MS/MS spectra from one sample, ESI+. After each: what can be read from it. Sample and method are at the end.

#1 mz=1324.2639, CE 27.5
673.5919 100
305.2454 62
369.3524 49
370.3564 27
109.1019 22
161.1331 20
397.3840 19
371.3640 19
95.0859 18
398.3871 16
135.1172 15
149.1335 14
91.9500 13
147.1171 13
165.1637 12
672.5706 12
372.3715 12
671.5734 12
By mass alone: 161.1331 C12H17+, 149.1335 C11H17+, 147.1171 C11H15+, 135.1172 C10H15+, 109.1019 C8H13+, 95.0859 C7H11+. The spectrum may be mixed. It comes off at 22.1 min.

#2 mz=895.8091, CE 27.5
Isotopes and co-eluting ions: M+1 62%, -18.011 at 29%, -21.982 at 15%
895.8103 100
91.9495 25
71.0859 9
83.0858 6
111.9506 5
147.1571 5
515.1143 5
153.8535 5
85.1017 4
Best ion formula, uncertain: C57H108NaO5+. Another ion of the same compound would help confirm this. It comes off at 22.1 min.

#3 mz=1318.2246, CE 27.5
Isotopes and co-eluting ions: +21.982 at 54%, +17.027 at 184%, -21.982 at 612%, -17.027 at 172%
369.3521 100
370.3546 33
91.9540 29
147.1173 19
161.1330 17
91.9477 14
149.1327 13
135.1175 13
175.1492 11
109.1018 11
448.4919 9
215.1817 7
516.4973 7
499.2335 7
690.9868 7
By mass alone: 161.1330 C12H17+, 149.1327 C11H17+, 147.1173 C11H15+, 135.1175 C10H15+, 109.1018 C8H13+. It comes off at 22.1 min.

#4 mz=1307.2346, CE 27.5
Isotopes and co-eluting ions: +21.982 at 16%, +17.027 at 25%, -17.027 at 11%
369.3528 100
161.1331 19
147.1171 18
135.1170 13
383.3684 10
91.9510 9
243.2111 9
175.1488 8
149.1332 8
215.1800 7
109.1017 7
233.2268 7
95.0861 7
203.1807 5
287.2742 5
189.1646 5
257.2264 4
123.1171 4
By mass alone: 161.1331 C12H17+, 149.1332 C11H17+, 147.1171 C11H15+, 135.1170 C10H15+, 109.1017 C8H13+, 95.0861 C7H11+. It comes off at 22.1 min.

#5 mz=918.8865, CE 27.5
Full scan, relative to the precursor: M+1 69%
71.0858 100 C5H11+
85.1015 76 C6H13+
97.1015 47 C7H13+
619.6068 46 C41H79O3+
83.0858 43 C6H11+
69.0702 31 C5H9+
111.1173 24 C8H15+
95.0858 18 C7H11+
81.0703 17 C6H9+
109.1017 16 C8H13+
603.5352 13
577.5206 12 C37H69O4+
591.5733 12 C39H75O3+
645.6202 11 C43H81O3+
67.0547 10 C5H7+
125.1329 9 C9H17+
99.1172 9 C7H15+
265.2517 8 C18H33O+
Best ion formula, uncertain: C59H116NO5+. It comes off at 22.1 min.

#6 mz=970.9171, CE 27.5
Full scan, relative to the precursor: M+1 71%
97.1016 100 C7H13+
83.0858 100 C6H11+
69.0702 60 C5H9+
111.1172 58 C8H15+
71.0859 52 C5H11+
81.0702 43 C6H9+
95.0858 42 C7H11+
673.6519 38 C45H85O3+
85.1014 34 C6H13+
109.1016 33 C8H13+
601.5189 20 C39H69O4+
125.1331 19 C9H17+
629.5479 16 C41H73O4+
123.1173 15 C9H15+
671.6376 15 C45H83O3+
121.1015 12 C9H13+
135.1171 12 C10H15+
643.6010 11 C43H79O3+
Ion C63H120NO5+, likely [M+NH4]+ of C63H116O5; structure open. It comes off at 22.1 min.

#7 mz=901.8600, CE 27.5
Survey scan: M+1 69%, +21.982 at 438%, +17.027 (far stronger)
71.0859 100 C5H11+
85.1016 72 C6H13+
97.1016 59 C7H13+
83.0859 49 C6H11+
69.0702 41 C5H9+
81.0702 32 C6H9+
95.0859 31 C7H11+
111.1170 26 C8H15+
619.6034 18 C41H79O3+
91.9525 17
109.1021 14 C8H13+
901.8554 12 precursor
603.5350 12 C39H71O4+
135.1180 12 C10H15+
602.5248 11 C39H70O4+•
67.0548 11 C5H7+
99.1173 10 C7H15+
125.1331 9 C9H17+
Best ion formula, uncertain: C59H113O5+. Another ion of the same compound would help confirm this. It comes off at 22.1 min.

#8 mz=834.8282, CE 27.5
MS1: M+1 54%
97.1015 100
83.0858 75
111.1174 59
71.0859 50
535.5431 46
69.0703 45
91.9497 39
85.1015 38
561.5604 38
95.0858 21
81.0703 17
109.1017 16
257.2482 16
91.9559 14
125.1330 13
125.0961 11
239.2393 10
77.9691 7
By mass alone: 125.1330 C9H17+, 111.1174 C8H15+, 109.1017 C8H13+, 97.1015 C7H13+, 95.0858 C7H11+, 85.1015 C6H13+, 83.0858 C6H11+, 81.0703 C6H9+, 71.0859 C5H11+, 69.0703 C5H9+. It comes off at 22.1 min.

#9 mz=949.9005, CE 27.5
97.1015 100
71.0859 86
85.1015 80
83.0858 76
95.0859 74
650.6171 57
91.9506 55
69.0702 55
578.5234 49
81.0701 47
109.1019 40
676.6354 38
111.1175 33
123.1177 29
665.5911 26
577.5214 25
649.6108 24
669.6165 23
Best ion formula, uncertain: C60H118NO6+. The spectrum may be mixed. It comes off at 22.1 min.

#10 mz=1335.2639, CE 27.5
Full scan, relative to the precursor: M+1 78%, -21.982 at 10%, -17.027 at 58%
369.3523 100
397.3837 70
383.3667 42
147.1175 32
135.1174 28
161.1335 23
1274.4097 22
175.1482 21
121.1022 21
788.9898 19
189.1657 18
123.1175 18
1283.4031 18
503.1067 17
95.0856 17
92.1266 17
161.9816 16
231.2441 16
By mass alone: 161.1335 C12H17+, 147.1175 C11H15+, 135.1174 C10H15+, 123.1175 C9H15+, 121.1022 C9H13+, 95.0856 C7H11+. It comes off at 22.1 min.

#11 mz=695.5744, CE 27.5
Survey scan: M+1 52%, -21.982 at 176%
327.2303 100 C20H32NaO2+
695.5723 61 precursor
91.9544 46
91.9479 32
161.1331 10 C12H17+
95.0857 9 C7H11+
166.1220 8
158.8763 8
203.1087 7 C13H15O2+
150.9620 7
Likely the lipid CE 20:4 (C47H76O2, [M+Na]+). A better scan would help confirm this. It comes off at 22.2 min.

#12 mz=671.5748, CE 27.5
83.0858 100 C6H11+
97.1016 97 C7H13+
57.0704 84 C4H9+
69.0702 82 C5H9+
303.2311 57
71.0859 53 C5H11+
95.0860 49 C7H11+
671.5663 41
81.0703 36 C6H9+
85.1016 35 C6H13+
111.1173 33 C8H15+
55.0548 31 C4H7+
91.9519 30
57.0340 28 C3H5O+
109.1016 26 C8H13+
67.0547 17 C5H7+
149.1329 16 C11H17+
125.1328 16 C9H17+
A weak lead: CE 18:2, C45H76O2, [M+Na]+. The spectrum may be mixed. It comes off at 22.2 min.

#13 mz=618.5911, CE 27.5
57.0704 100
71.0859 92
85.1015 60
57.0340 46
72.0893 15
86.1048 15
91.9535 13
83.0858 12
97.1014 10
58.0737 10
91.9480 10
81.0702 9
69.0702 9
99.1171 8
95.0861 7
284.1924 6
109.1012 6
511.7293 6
By mass alone: 109.1012 C8H13+, 99.1171 C7H15+, 97.1014 C7H13+, 95.0861 C7H11+, 85.1015 C6H13+, 83.0858 C6H11+, 81.0702 C6H9+, 71.0859 C5H11+, 69.0702 C5H9+, 57.0704 C4H9+, 57.0340 C3H5O+. It comes off at 22.2 min.

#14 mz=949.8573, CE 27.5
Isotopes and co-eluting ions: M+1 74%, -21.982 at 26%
949.8593 100 precursor
71.0859 4 C5H11+
85.1013 4 C6H13+
97.1018 3 C7H13+
83.0860 3 C6H11+
91.9507 3
95.0861 3 C7H11+
69.0704 2 C5H9+
81.0705 2 C6H9+
650.6260 2
111.1174 2 C8H15+
676.6431 1
645.6322 1
109.1018 1 C8H13+
647.6313 1
67.0547 1 C5H7+
558.9330 1
669.6245 1 C45H81O3+
Best ion formula, uncertain: C61H114NaO5+. It comes off at 22.2 min.

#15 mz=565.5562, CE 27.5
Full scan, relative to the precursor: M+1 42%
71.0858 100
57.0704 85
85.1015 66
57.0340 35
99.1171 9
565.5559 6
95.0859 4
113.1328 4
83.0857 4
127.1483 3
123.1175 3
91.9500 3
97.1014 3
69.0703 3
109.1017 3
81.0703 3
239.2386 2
Formula candidates: C37H73O3+, score 0.77. If right, neutral C37H72O3, [M+H]+. Assuming C37H73O3+: peaks explained: 99.1171 C7H15+, 95.0859 C7H11+, 85.1015 C6H13+, 71.0858 C5H11+, 57.0704 C4H9+, 57.0340 C3H5O+. It comes off at 22.2 min.

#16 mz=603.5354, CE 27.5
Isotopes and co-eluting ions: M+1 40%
95.0859 100 C7H11+
81.0702 77 C6H9+
603.5359 69 precursor
109.1016 61 C8H13+
97.1015 49 C7H13+
71.0858 48 C5H11+
57.0704 48 C4H9+
67.0547 45 C5H7+
83.0857 42 C6H11+
85.1014 36 C6H13+
69.0702 36 C5H9+
123.1171 30 C9H15+
111.1171 22 C8H15+
135.1174 21 C10H15+
121.1016 21 C9H13+
93.0703 18 C7H9+
137.1328 17 C10H17+
107.0860 17 C8H11+
Ion C39H71O4+, likely [M+H-H2O]+ of C39H72O5; structure open. Class: Glycerolipids. It comes off at 22.2 min.

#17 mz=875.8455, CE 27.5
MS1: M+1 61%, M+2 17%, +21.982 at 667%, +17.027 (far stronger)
71.0858 100 C5H11+
85.1015 67 C6H13+
97.1016 33 C7H13+
83.0859 26 C6H11+
69.0702 23 C5H9+
95.0858 19 C7H11+
111.1172 18 C8H15+
109.1011 16 C8H13+
81.0701 14 C6H9+
99.1172 12 C7H15+
619.6011 12 C41H79O3+
91.9512 11
593.5854 11 C39H77O3+
577.5204 8 C37H69O4+
67.0547 7 C5H7+
125.1327 7 C9H17+
578.5182 6
123.1174 6 C9H15+
Best ion formula, uncertain: C57H111O5+. It comes off at 22.2 min.

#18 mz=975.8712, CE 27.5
975.8731 100 precursor
95.0858 20 C7H11+
604.5388 13
676.6288 13
83.0860 12 C6H11+
91.9534 12
109.1018 11 C8H13+
85.1016 11 C6H13+
81.0702 10 C6H9+
678.6517 9
111.1175 8 C8H15+
97.1016 7 C7H13+
603.5390 7 C39H71O4+
123.1178 7 C9H15+
674.6173 7
71.0859 6 C5H11+
576.5125 5
702.6544 4
Best ion formula, uncertain: C63H116NaO5+. The spectrum may be mixed. It comes off at 22.2 min.

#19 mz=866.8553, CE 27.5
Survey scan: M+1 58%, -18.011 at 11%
71.0858 100 C5H11+
85.1015 82 C6H13+
593.5889 35 C39H77O3+
99.1175 14 C7H15+
91.9537 12
565.5555 11 C37H73O3+
551.5093 10
91.9486 9
579.5388 9
97.1021 8 C7H13+
113.1332 7 C8H17+
779.7721 7
320.7585 7
239.2385 7 C16H31O+
81.0702 6 C6H9+
92.0453 5
167.0061 5
Ion C55H112NO5+, likely [M+NH4]+ of C55H108O5; structure open. It comes off at 22.2 min.

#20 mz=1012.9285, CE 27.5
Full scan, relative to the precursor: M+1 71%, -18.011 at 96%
91.9524 100
691.6600 66 C45H87O4+
95.0858 37 C7H11+
91.0546 30 C7H7+
119.0864 27 C9H11+
71.0857 25 C5H11+
81.0700 25 C6H9+
83.0861 23 C6H11+
85.1015 23 C6H13+
370.7593 22
412.1335 21
374.1902 21
526.8920 20
203.1811 20 C15H23+
109.1017 20 C8H13+
225.8684 20
267.0234 19
180.8461 17
Best ion formula, uncertain: C65H122NO6+. It comes off at 22.2 min.

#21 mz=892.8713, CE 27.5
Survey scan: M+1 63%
71.0858 100 C5H11+
85.1015 76 C6H13+
593.5891 34 C39H77O3+
619.6036 23 C41H79O3+
577.5213 18
91.9490 18
97.1019 15 C7H13+
83.0860 13 C6H11+
91.9552 11
591.5715 11 C39H75O3+
81.0705 9 C6H9+
605.5554 9
99.1172 9 C7H15+
69.0704 8 C5H9+
125.1335 7 C9H17+
710.4460 7
127.1494 7 C9H19+
111.1175 6 C8H15+
Best ion formula, uncertain: C57H114NO5+. It comes off at 22.2 min.

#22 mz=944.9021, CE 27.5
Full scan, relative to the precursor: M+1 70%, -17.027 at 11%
71.0858 100 C5H11+
85.1015 77 C6H13+
97.1016 65 C7H13+
83.0858 65 C6H11+
647.6365 57 C43H83O3+
95.0860 41 C7H11+
69.0702 40 C5H9+
111.1172 30 C8H15+
109.1015 26 C8H13+
81.0702 22 C6H9+
603.5311 14
67.0546 13 C5H7+
91.9540 13
123.1171 11 C9H15+
135.1166 11 C10H15+
125.1330 11 C9H17+
643.6016 11 C43H79O3+
617.5886 10 C41H77O3+
Best ion formula, uncertain: C61H118NO5+. It comes off at 22.2 min.

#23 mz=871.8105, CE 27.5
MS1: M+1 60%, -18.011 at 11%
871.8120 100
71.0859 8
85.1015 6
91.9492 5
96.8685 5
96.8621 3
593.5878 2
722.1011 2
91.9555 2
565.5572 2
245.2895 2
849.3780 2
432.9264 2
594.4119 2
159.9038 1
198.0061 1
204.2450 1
Best ion formula, uncertain: C55H108NaO5+. It comes off at 22.2 min.

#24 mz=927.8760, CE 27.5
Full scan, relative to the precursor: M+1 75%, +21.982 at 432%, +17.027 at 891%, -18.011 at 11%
71.0858 100 C5H11+
85.1013 83 C6H13+
97.1015 60 C7H13+
83.0861 40 C6H11+
69.0704 39 C5H9+
111.1174 37 C8H15+
95.0863 33 C7H11+
81.0703 24 C6H9+
123.1170 24 C9H15+
91.9540 23
109.1019 21 C8H13+
67.0548 17 C5H7+
91.9481 15
107.0865 11 C8H11+
121.1013 10 C9H13+
Best ion formula, uncertain: C61H115O5+. Another ion of the same compound would help confirm this. It comes off at 22.2 min.

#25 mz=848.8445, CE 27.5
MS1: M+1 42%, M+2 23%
91.9536 100
97.1012 100 C7H13+
83.0857 98 C6H11+
111.1173 72 C8H15+
69.0702 67 C5H9+
71.0857 64 C5H11+
85.1015 44 C6H13+
575.5795 44 C39H75O2+
95.0860 38 C7H11+
549.5633 37 C37H73O2+
109.1019 33 C8H13+
121.1018 29 C9H13+
91.9473 26
67.0544 23 C5H7+
575.4992 22
125.1328 22 C9H17+
81.0704 22 C6H9+
135.1171 18 C10H15+
Best ion formula, uncertain: C55H110NO4+. Another ion of the same compound would help confirm this. It comes off at 22.2 min.

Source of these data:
Organism or sample type: Mus musculus
Acquired on: Thermo Q Exactive Orbitrap
Treatment: vehicle
Material: blood plasma
Medium: high-fat diet
Sample metadata: diet: HFD; sample source: Plasma; chromatography: Reversed phase; Thermo Acclaim C30 (150 x 2.1mm,3um)
Study: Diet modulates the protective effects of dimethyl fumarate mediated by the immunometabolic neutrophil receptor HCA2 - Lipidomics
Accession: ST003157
